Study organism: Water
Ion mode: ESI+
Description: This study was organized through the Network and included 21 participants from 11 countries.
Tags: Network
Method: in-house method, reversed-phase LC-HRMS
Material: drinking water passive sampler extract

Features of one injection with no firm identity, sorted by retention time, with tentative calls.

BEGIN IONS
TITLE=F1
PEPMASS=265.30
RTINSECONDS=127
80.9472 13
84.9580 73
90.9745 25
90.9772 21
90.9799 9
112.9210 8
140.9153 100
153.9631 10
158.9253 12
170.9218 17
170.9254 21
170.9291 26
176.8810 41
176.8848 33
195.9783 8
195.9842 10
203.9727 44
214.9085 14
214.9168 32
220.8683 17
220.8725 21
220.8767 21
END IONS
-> Reads as inorganic or metal-containing ion. Confidence 0.80.

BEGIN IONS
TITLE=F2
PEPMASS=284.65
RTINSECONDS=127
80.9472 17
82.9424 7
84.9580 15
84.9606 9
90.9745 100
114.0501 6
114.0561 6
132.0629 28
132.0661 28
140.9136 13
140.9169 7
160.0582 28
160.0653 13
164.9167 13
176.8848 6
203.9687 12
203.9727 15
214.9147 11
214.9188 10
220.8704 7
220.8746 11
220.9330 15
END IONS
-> Reads as inorganic or metal-containing ion. Confidence 0.80.

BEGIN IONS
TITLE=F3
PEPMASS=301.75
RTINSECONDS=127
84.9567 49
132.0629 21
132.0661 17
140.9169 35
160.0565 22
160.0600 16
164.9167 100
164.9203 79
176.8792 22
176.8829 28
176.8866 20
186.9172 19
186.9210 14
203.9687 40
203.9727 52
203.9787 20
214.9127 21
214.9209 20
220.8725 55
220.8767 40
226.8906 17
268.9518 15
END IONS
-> Reads as inorganic or metal-containing ion. This scan alone may not settle the call. Confidence 0.78.

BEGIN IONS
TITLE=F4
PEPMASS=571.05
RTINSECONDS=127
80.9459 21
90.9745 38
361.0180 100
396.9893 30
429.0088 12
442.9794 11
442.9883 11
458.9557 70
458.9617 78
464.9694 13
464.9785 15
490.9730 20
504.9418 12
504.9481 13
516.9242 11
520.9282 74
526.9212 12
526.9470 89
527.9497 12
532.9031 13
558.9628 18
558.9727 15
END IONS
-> Reads as inorganic or metal-containing ion. Confidence 0.80.

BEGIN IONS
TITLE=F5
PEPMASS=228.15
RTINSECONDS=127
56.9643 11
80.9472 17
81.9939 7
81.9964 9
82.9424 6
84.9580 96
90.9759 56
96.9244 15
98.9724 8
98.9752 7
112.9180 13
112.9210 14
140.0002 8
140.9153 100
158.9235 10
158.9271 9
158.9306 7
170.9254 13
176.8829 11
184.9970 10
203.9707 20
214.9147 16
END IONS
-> Reads as inorganic or metal-containing ion. Confidence 0.80.

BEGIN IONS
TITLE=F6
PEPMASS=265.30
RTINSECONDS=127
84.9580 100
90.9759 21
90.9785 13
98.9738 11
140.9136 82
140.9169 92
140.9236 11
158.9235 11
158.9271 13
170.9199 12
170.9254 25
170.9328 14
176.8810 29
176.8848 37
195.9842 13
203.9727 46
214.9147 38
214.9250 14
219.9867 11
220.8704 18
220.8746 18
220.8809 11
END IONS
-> Reads as inorganic or metal-containing ion. Confidence 0.80.

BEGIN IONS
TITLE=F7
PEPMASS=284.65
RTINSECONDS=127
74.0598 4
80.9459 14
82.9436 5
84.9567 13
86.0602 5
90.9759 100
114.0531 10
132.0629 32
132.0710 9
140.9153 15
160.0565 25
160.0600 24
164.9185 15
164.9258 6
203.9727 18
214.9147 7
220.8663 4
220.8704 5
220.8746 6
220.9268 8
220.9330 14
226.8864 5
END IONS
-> Reads as inorganic or metal-containing ion. Confidence 0.80.

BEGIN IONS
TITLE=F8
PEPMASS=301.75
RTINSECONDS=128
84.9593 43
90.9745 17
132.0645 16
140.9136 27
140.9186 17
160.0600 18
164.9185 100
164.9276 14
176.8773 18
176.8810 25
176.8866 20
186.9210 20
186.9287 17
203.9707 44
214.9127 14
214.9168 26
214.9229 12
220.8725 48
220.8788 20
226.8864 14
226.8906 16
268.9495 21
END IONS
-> Reads as inorganic or metal-containing ion. Confidence 0.80.

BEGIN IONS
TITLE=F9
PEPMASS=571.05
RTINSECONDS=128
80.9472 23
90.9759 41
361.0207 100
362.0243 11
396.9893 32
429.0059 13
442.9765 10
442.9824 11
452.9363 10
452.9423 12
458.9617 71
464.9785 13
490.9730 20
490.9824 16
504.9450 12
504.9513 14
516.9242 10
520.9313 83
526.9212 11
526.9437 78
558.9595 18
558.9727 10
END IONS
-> Reads as inorganic or metal-containing ion. Confidence 0.80.

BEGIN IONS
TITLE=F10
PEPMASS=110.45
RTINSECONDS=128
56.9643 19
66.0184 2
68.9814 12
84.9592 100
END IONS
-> Reads as inorganic or metal-containing ion. Confidence 0.80.

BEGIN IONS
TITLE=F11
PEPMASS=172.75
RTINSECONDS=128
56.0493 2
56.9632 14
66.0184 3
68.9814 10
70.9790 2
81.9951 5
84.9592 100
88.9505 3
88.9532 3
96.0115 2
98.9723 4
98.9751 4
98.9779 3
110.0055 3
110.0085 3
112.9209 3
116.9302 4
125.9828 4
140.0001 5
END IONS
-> Reads as inorganic or metal-containing ion. Confidence 0.80.

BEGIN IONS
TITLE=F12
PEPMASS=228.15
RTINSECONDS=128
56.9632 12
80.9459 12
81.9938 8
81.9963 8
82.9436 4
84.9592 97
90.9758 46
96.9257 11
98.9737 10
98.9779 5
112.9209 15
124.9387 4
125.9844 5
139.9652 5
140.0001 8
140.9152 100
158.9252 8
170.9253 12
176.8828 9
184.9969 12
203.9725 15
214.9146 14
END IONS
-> Reads as inorganic or metal-containing ion. Confidence 0.80.

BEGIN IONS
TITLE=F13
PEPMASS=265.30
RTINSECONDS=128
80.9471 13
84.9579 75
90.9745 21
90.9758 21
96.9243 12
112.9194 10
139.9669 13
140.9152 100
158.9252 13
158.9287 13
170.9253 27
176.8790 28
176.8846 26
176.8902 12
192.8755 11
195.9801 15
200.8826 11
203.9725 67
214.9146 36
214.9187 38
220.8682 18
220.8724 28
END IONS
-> Reads as inorganic or metal-containing ion. Confidence 0.80.

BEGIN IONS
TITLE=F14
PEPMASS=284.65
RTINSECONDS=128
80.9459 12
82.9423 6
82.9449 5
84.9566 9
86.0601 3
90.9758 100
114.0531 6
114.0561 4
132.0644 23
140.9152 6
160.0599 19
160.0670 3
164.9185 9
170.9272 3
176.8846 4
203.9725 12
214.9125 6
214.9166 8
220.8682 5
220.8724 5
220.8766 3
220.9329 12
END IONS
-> Reads as inorganic or metal-containing ion. Confidence 0.80.

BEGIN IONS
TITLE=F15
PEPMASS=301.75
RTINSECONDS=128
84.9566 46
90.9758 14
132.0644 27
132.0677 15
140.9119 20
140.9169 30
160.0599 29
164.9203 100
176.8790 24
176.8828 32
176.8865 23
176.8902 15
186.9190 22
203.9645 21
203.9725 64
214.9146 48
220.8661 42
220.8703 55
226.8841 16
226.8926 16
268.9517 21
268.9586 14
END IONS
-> Reads as inorganic or metal-containing ion. Confidence 0.80.
